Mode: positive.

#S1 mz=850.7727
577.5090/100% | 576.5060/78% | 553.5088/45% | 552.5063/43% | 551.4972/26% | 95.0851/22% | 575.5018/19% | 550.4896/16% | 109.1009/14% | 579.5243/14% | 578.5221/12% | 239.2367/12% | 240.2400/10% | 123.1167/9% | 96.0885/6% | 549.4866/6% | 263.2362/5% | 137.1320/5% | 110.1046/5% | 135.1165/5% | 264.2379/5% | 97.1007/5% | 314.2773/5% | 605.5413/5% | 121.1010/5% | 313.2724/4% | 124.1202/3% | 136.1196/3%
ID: The ion is C53H102NO6+. The selected precursor is its M+2 isotope peak. Observed at 27.6 min.

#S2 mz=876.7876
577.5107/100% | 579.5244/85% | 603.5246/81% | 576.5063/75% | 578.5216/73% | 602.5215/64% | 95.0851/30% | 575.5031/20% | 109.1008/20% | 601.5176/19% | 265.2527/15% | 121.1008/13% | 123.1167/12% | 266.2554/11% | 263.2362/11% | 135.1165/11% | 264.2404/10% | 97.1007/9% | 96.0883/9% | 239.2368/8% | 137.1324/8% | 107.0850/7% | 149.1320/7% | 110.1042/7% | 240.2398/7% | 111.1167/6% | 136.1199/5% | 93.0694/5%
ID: Best ion formula, uncertain: C55H104NO6+. The selected precursor is its M+2 isotope peak. Observed at 27.6 min.

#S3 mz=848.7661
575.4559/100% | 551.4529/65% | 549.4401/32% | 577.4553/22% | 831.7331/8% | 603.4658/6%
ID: Best ion formula, uncertain: C53H102NO6+. Much of the strong signal is not assigned to this ion. Observed at 27.5 min.

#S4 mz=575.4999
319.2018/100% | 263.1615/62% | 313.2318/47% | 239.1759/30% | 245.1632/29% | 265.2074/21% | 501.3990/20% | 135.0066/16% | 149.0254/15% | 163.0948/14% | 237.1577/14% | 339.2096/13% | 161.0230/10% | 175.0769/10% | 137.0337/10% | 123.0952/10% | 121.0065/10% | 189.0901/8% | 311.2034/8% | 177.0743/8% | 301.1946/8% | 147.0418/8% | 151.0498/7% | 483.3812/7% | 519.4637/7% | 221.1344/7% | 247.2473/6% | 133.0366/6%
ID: The ion is C37H67O4+. This scan alone may not settle the call. Much of the strong signal is not assigned to this ion. Observed at 27.5 min.

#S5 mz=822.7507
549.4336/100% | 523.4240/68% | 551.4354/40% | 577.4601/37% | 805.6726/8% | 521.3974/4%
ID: Best ion formula, uncertain: C51H100NO6+. This scan alone may not settle the call. Much of the strong signal is not assigned to this ion. Observed at 27.6 min.

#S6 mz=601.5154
601.5187/100% C39H69O4+ precursor | 95.0851/33% C7H11+ | 109.1009/25% C8H13+ | 121.1010/19% C9H13+ | 263.2367/18% C18H31O+ | 135.1167/18% C10H15+ | 123.1167/15% C9H15+ | 265.2523/14% C18H33O+ | 149.1323/11% C11H17+ | 97.1008/11% C7H13+ | 107.0853/8% C8H11+ | 137.1324/8% C10H17+ | 93.0695/8% C7H9+ | 163.1479/7% C12H19+ | 545.4926/7% C36H65O3+ loss of C3H4O | 247.2418/6% C18H31+ | 111.1166/6% C8H15+ | 245.2261/6% C18H29+ | 133.1010/5% C10H13+ | 161.1323/5% C12H17+ | 151.1479/5% C11H19+ | 147.1167/5% C11H15+ | 175.1479/5% C13H19+ | 527.4816/4% C36H63O2+ loss of C3H6O2 | 165.1635/4% C12H21+ | 119.0854/3% C9H11+ | 153.1272/3% C10H17O+ | 91.0539/2% C7H7+
ID: Likely formula C39H70O5 ([M+H-H2O]+, ion C39H69O4+). (p = 0.85). Observed at 27.5 min.

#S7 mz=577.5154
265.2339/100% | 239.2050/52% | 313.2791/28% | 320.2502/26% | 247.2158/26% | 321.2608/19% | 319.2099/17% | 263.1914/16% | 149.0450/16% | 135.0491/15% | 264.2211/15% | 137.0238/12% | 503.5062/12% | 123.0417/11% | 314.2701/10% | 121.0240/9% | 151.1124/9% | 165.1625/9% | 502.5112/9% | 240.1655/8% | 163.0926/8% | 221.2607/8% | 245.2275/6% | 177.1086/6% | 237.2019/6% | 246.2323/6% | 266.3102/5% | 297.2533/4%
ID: The ion is C37H69O4+. This scan alone may not settle the call. Much of the strong signal is not assigned to this ion. Observed at 27.5 min.

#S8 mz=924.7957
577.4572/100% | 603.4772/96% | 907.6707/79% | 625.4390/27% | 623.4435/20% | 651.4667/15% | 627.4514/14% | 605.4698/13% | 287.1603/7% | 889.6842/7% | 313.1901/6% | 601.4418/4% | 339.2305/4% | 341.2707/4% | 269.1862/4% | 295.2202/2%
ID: The ion is C59H106NO6+. This scan alone may not settle the call. Much of the strong signal is not assigned to this ion. Observed at 27.5 min.

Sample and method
Mass spectrometer: LTQ Velos ETD
Method: LC-MS/MS lipidomics positive mode
Run type: pooled QC
Data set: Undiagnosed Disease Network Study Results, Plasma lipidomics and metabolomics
